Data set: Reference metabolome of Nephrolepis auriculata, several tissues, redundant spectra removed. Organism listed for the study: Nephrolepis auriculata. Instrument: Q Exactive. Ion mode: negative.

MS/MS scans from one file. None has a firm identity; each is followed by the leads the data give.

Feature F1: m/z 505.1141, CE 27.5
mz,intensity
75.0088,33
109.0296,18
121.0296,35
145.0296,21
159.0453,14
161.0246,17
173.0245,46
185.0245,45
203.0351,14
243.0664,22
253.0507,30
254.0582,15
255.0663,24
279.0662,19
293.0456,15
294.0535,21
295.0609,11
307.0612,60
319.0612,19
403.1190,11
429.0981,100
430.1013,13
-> Ion formula probably C27H21O10-.
Peak assignments: 75.0088 C2H3O3- | 109.0296 C6H5O2- | 121.0296 C7H5O2- | 145.0296 C9H5O2- | 159.0453 C10H7O2- | 161.0246 C9H5O3- | 203.0351 C11H7O4- | 243.0664 C14H11O4- | 253.0507 C15H9O4- | 255.0663 C15H11O4- | 279.0662 C17H11O4- | 293.0456 C17H9O5- | 294.0535 C17H10O5-• | 307.0612 C18H11O5- | 319.0612 C19H11O5- | 403.1190 C24H19O6- | 429.0981 C25H17O7-

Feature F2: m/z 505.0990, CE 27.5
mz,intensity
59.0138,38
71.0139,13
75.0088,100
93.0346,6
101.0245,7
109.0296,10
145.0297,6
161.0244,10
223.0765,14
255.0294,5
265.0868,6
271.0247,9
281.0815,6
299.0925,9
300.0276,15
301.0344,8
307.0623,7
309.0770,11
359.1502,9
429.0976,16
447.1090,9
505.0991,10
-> Likely Quercetin-3-O-glucosyl-6''-acetate, CC(=O)OCC1OC(Oc2c(-c3ccc(O)c(O)c3)oc3cc(O)cc(O)c3c2=O)C(O)C(O)C1O or a close isomer (C23H22O13, [M-H]-).
Possible structures for C23H22O13 [M-H]- (probability): Quercetin-3-O-glucosyl-6''-acetate, CC(=O)OCC1OC(Oc2c(-c3ccc(O)c(O)c3)oc3cc(O)cc(O)c3c2=O)C(O)C(O)C1O 0.17 | other 0.83
Peak assignments: 59.0138 C2H3O2- | 71.0139 C3H3O2- | 75.0088 C2H3O3- | 93.0346 C6H5O- | 101.0245 C4H5O3- | 109.0296 C6H5O2- | 145.0297 C9H5O2- | 161.0244 C9H5O3- | 223.0765 C15H11O2- | 299.0925 C17H15O5- | 300.0276 C15H8O7-• | 307.0623 C18H11O5- | 309.0770 C18H13O5- | 505.0991 C23H21O13- precursor

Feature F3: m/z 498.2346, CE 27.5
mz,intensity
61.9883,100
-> Ion formula probably C24H36NO10-.

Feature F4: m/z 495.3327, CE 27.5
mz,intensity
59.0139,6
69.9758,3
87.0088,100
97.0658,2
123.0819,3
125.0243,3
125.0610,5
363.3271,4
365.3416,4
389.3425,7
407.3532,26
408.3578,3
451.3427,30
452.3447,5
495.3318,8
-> Likely formula C28H48O7 ([M-H]-, ion C28H47O7-).
Peak assignments: 59.0139 C2H3O2- | 87.0088 C3H3O3- | 125.0610 C7H9O2- | 407.3532 C26H47O3- | 495.3318 C28H47O7- precursor

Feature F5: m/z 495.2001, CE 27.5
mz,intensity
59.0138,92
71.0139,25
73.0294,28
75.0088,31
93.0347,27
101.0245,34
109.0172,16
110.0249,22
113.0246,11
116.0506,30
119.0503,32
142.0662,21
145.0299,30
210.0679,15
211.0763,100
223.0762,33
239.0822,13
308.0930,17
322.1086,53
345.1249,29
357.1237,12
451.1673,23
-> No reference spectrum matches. No confident formula. Small ions: 119.0503 C8H7O-, 116.0506 C8H6N-, 113.0246 C5H5O3-, 110.0249 C5H4NO2-, 101.0245 C4H5O3-, 93.0347 C6H5O-, 75.0088 C2H3O3-, 73.0294 C3H5O2-, 71.0139 C3H3O2-, 59.0138 C2H3O2-.

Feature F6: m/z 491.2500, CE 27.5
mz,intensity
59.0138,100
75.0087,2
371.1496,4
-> Ion formula probably C23H39O11-.
Peak assignments: 59.0138 C2H3O2-

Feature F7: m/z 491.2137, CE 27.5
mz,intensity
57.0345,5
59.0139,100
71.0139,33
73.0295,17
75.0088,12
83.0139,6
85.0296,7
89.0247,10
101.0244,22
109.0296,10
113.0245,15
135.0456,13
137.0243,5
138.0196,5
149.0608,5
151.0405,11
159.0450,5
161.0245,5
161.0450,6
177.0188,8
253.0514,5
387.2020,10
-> Likely formula C22H36O12 ([M-H]-, ion C22H35O12-).
Peak assignments: 57.0345 C3H5O- | 59.0139 C2H3O2- | 71.0139 C3H3O2- | 73.0295 C3H5O2- | 75.0088 C2H3O3- | 83.0139 C4H3O2- | 85.0296 C4H5O2- | 89.0247 C3H5O3- | 101.0244 C4H5O3- | 109.0296 C6H5O2- | 113.0245 C5H5O3- | 135.0456 C8H7O2- | 137.0243 C7H5O3- | 149.0608 C9H9O2- | 151.0405 C8H7O3- | 159.0450 C10H7O2- | 161.0245 C9H5O3- | 161.0450 C6H9O5- | 253.0514 C15H9O4-

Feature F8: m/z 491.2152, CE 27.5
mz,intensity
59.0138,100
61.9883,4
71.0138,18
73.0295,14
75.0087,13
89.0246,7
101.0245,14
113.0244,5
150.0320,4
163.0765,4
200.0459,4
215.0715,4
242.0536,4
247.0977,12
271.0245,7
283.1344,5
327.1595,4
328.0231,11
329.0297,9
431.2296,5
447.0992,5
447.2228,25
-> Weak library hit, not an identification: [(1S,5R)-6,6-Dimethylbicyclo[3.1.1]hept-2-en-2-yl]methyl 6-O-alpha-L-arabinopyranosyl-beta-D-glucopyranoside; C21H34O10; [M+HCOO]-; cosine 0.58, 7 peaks. Formula candidates: C23H31N4O8-, score 0.13. Small ions: 113.0244 C5H5O3-, 101.0245 C4H5O3-, 89.0246 C3H5O3-, 75.0087 C2H3O3-, 73.0295 C3H5O2-, 71.0138 C3H3O2-, 59.0138 C2H3O2-.

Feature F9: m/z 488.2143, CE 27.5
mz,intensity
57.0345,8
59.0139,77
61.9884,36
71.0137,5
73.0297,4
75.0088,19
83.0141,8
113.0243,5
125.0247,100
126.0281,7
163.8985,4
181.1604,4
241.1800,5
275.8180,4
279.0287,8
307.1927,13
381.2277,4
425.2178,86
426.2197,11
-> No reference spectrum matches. No confident formula. Small ions: 125.0247 C6H5O3-, 83.0141 C4H3O2-, 75.0088 C2H3O3-, 71.0137 C3H3O2-, 59.0139 C2H3O2-, 57.0345 C3H5O-.

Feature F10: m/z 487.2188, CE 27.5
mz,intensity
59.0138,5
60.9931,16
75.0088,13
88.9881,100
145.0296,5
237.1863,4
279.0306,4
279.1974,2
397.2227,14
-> Ion formula probably C23H35O11-.
Peak assignments: 59.0138 C2H3O2- | 60.9931 CHO3- | 75.0088 C2H3O3- | 88.9881 C2HO4- | 145.0296 C9H5O2-

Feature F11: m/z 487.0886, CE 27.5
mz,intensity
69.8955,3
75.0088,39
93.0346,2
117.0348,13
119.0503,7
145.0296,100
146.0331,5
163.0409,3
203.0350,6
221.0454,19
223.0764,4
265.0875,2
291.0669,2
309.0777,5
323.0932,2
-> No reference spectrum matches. No confident formula. Small ions: 119.0503 C8H7O-, 75.0088 C2H3O3-.

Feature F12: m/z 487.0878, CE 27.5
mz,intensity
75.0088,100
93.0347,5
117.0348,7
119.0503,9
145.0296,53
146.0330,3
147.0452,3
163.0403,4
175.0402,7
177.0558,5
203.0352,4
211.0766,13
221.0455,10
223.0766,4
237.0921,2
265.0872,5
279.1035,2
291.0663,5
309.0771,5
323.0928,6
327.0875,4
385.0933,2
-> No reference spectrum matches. Formula candidates: C24H20FO8S-, score 0.14. Small ions: 119.0503 C8H7O-, 93.0347 C6H5O-, 75.0088 C2H3O3-.

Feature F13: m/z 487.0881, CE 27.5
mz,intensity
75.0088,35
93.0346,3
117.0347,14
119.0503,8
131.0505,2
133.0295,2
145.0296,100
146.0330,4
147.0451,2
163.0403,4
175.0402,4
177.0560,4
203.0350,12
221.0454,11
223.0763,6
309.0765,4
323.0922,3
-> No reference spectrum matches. No confident formula. Small ions: 119.0503 C8H7O-, 75.0088 C2H3O3-.

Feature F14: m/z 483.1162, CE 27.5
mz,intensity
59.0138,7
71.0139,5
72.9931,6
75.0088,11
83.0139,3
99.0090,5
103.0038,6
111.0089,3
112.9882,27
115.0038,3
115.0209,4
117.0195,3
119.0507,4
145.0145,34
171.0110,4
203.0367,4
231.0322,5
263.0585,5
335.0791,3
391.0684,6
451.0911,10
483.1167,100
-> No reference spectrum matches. No confident formula. Precursor loses CH4O to 451.0911. Small ions: 145.0145 C5H5O5-, 117.0195 C4H5O4-, 115.0038 C4H3O4-, 111.0089 C5H3O3-, 103.0038 C3H3O4-, 99.0090 C4H3O3-, 83.0139 C4H3O2-, 75.0088 C2H3O3-, 72.9931 C2HO3-, 71.0139 C3H3O2-, 59.0138 C2H3O2-.

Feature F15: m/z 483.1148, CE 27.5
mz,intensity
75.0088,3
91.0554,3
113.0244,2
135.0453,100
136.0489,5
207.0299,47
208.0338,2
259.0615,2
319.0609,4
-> Ion formula probably C21H23O13-.
Peak assignments: 135.0453 C8H7O2- | 207.0299 C10H7O5-

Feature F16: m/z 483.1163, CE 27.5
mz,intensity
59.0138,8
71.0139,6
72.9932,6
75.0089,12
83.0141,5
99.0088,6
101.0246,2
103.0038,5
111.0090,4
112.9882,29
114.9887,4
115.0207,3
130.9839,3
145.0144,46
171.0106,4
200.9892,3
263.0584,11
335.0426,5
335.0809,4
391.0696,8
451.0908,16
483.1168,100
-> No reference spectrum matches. No confident formula. Precursor loses CH4O to 451.0908. Small ions: 145.0144 C5H5O5-, 111.0090 C5H3O3-, 103.0038 C3H3O4-, 101.0246 C4H5O3-, 99.0088 C4H3O3-, 83.0141 C4H3O2-, 75.0089 C2H3O3-, 72.9932 C2HO3-, 71.0139 C3H3O2-, 59.0138 C2H3O2-.

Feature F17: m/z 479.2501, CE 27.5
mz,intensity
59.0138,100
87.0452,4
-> Ion formula probably C22H39O11-.
Peak assignments: 59.0138 C2H3O2-

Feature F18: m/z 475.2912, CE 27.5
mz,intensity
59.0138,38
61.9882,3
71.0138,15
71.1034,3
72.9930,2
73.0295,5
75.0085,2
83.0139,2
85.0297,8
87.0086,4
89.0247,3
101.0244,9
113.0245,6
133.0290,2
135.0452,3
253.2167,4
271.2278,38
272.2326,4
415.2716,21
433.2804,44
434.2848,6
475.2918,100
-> Composition C24H43O9-; not identified further.
Peak assignments: 59.0138 C2H3O2- | 71.0138 C3H3O2- | 72.9930 C2HO3- | 73.0295 C3H5O2- | 75.0085 C2H3O3- | 83.0139 C4H3O2- | 85.0297 C4H5O2- | 87.0086 C3H3O3- | 89.0247 C3H5O3- | 101.0244 C4H5O3- | 113.0245 C5H5O3- | 133.0290 C8H5O2- | 135.0452 C8H7O2- | 271.2278 C16H31O3- | 415.2716 C22H39O7- | 475.2918 C24H43O9- precursor

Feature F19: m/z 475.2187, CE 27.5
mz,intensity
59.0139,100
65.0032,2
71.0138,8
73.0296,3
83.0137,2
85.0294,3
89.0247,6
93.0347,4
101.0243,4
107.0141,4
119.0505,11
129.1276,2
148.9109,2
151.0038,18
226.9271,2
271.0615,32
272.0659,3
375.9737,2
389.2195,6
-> Ion formula probably C22H35O11-. This spectrum alone may not be enough to confirm it.
Peak assignments: 59.0139 C2H3O2- | 71.0138 C3H3O2- | 89.0247 C3H5O3- | 119.0505 C8H7O- | 389.2195 C19H33O8-

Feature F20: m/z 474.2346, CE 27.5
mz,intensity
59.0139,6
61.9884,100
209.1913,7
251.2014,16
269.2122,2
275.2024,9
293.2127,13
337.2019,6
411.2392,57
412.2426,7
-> Ion formula probably C22H36NO10-.
Peak assignments: 59.0139 C2H3O2- | 209.1913 C14H25O- | 251.2014 C16H27O2- | 275.2024 C18H27O2- | 293.2127 C18H29O3-

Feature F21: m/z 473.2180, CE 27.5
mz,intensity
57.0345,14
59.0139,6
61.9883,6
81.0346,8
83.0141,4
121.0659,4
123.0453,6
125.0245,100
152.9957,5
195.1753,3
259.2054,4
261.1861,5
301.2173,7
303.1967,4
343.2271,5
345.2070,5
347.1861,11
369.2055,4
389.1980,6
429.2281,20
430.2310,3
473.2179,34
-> Likely formula C26H34O8 ([M-H]-, ion C26H33O8-).
Peak assignments: 57.0345 C3H5O- | 59.0139 C2H3O2- | 81.0346 C5H5O- | 83.0141 C4H3O2- | 123.0453 C7H7O2- | 125.0245 C6H5O3- | 261.1861 C17H25O2- | 301.2173 C20H29O2- | 303.1967 C19H27O3- | 389.1980 C22H29O6- | 473.2179 C26H33O8- precursor

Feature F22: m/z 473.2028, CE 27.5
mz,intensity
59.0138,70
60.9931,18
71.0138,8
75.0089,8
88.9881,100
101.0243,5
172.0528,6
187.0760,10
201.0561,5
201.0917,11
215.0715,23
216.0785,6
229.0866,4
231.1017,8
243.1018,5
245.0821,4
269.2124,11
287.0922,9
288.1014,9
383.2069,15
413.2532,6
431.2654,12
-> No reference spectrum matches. No confident formula. Small ions: 75.0089 C2H3O3-, 71.0138 C3H3O2-, 59.0138 C2H3O2-.
